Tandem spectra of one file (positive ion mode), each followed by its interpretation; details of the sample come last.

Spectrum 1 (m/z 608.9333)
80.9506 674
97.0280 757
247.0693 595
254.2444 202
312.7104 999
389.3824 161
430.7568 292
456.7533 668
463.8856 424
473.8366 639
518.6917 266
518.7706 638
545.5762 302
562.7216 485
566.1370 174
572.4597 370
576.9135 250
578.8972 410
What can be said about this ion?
Likely inorganic or metal-containing ion. Confidence 0.65. RT 23.1 min.

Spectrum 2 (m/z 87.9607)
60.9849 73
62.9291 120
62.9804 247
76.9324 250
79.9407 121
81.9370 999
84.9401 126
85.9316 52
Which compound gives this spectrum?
Likely inorganic or metal-containing ion. Confidence 0.65. RT 23.2 min.

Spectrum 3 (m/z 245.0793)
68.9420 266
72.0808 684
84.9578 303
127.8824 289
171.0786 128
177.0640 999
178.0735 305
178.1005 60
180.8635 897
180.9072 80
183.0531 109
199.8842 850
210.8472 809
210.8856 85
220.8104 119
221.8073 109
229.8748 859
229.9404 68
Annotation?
Losses from the precursor: C2H2O3 to 171.0786. Small ions: 72.0808 C4H10N+. Formula: undetermined. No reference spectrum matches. RT 23.4 min.

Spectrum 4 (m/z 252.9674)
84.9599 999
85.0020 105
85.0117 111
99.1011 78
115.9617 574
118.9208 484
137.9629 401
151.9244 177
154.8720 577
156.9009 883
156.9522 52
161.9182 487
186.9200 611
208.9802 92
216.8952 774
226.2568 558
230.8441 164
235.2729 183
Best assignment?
Likely inorganic or metal-containing ion. Confidence 0.65. RT 23.7 min.

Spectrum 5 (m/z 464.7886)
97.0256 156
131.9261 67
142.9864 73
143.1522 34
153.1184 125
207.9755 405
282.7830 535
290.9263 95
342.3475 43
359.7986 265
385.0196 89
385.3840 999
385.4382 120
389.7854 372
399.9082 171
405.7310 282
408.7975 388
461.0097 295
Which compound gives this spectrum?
Likely inorganic or metal-containing ion. Confidence 0.65. RT 23.8 min.

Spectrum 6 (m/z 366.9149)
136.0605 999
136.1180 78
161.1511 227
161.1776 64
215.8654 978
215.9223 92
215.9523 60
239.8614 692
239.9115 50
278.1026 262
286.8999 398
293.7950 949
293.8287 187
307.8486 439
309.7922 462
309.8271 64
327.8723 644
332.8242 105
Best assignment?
Likely inorganic or metal-containing ion. Confidence 0.65. RT 23.8 min.

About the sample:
Species: Homo sapiens
Acquired on: 6540 Q-TOF LC/MS
This injection: time: 16 h; treatment: unstimulated control; material: MAIT cells (CD161+ TCR Va7.2+), intracellular extract
Data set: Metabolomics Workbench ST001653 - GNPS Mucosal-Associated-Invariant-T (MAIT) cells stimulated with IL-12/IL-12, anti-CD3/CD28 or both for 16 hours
